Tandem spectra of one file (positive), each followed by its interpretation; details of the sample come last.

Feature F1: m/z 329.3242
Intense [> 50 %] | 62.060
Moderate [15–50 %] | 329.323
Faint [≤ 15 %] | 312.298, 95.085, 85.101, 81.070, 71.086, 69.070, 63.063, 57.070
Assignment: Small ions: 71.086 C5H11+, 62.060 C2H8NO+, 57.070 C4H9+. Retention time: 8.8 min.

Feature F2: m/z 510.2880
Intense [> 50 %] | 510.285 [C27H44NO6S+ precursor], 369.242 [C24H33O3+]
Moderate [15–50 %] | 387.250, 356.082, 351.229, 323.236 [C23H31O+], 159.117 [C12H15+], 145.101 [C11H13+], 124.043 [C3H10NO2S+], 107.086 [C8H11+]
Assignment: Best ion formula, uncertain: C27H44NO6S+. Retention time: 5.0 min.

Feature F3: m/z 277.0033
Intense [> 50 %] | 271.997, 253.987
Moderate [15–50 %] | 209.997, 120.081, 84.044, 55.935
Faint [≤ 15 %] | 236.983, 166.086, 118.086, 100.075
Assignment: Likely iron adduct ion: FeC11H11NO4+. Retention time: 2.9 min.

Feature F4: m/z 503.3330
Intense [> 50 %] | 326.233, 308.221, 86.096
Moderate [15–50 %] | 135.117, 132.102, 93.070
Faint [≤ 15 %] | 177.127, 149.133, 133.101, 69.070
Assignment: Small ions: 149.133 C11H17+, 135.117 C10H15+, 133.101 C10H13+, 132.102 C6H14NO2+, 93.070 C7H9+, 86.096 C5H12N+, 69.070 C5H9+. Commonly read as 86.096 (leucine or isoleucine immonium), though other structures fit. Candidate ion formulas, none certain: C25H47N2O8+ (score 0.31, explains 88%). Retention time: 5.4 min.

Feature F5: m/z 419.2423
Intense [> 50 %] | 197.081 [C10H13O4+], 149.023 [C8H5O3+], 71.086 [C5H11+], 57.070 [C4H9+]
Moderate [15–50 %] | 237.113 [C13H17O4+], 95.085 [C7H11+], 93.070 [C7H9+], 85.101 [C6H13+], 81.070 [C6H9+]
Faint [≤ 15 %] | 107.086 [C8H11+]
Assignment: Best ion formula, uncertain: C24H35O6+. Retention time: 7.5 min.

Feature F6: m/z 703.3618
Intense [> 50 %] | 86.096 [C5H12N+]
Moderate [15–50 %] | 703.364 [C29H51N8O12+ precursor], 462.221, 260.088, 145.061 [C5H9N2O3+], 131.118 [C6H15N2O+], 70.065 [C4H8N+]
Faint [≤ 15 %] | 242.150 [C11H20N3O3+], 84.044 [C4H6NO+], 60.045 [C2H6NO+]
Assignment: Ion C29H51N8O12+, likely [M+H]+ of C29H50N8O12; structure open. A better scan would help confirm this. Retention time: 3.7 min.

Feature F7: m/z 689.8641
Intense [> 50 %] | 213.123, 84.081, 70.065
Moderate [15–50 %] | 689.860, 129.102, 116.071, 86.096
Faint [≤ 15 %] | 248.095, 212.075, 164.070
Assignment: Small ions: 129.102 C6H13N2O+, 116.071 C5H10NO2+, 86.096 C5H12N+, 84.081 C5H10N+, 70.065 C4H8N+. Commonly read as 86.096 (leucine or isoleucine immonium), 84.081 (lysine or pipecolate immonium), 70.065 (proline immonium), though other structures fit. Retention time: 3.9 min.

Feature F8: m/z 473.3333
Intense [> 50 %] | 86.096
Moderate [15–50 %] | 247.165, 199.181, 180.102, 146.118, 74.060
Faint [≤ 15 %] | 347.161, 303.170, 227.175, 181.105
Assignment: Small ions: 146.118 C7H16NO2+, 86.096 C5H12N+, 74.060 C3H8NO+. Commonly read as 86.096 (leucine or isoleucine immonium), though other structures fit. Candidate ion formulas, none certain: C23H45N4O6+ (score 0.16, explains 83%). Retention time: 4.9 min.

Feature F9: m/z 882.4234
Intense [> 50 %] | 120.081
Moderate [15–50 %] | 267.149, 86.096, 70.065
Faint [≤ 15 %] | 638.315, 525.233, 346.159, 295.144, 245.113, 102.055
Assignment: Small ions: 120.081 C8H10N+, 102.055 C4H8NO2+, 86.096 C5H12N+, 70.065 C4H8N+. Commonly read as 120.081 (phenylalanine immonium), 86.096 (leucine or isoleucine immonium), 70.065 (proline immonium), though other structures fit. Retention time: 4.5 min.

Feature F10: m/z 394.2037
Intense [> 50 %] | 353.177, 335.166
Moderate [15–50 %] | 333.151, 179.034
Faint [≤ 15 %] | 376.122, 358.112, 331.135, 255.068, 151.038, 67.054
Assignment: Candidate ion formulas, none certain: C21H32NO4S+ (score 0.66, explains 83%). If right, neutral C21H31NO4S, [M+H]+. If C21H32NO4S+: peaks explained: 353.177 C19H29O4S+, 335.166 C19H27O3S+, 333.151 C19H25O3S+, 331.135 C19H23O3S+, 255.068 C12H15O4S+, 179.034 C9H7O4+, 151.038 C8H7O3+, 67.054 C5H7+. Retention time: 7.5 min.

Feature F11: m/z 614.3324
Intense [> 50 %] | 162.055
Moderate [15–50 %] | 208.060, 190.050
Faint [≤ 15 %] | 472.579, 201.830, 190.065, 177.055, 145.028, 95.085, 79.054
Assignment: Candidate ion formulas, none certain: C34H48NO9+ (score 0.72, explains 76%). If C34H48NO9+: peaks explained: 208.060 C10H10NO4+, 190.050 C10H8NO3+, 177.055 C10H9O3+, 162.055 C9H8NO2+, 95.085 C7H11+. Retention time: 5.6 min.

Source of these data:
Species: Mus musculus
MS platform: Q Exactive
Preparation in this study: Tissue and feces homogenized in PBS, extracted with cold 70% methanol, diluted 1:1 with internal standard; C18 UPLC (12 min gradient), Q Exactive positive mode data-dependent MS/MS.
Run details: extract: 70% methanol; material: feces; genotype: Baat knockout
Study: BAAT knockout mouse metabolome
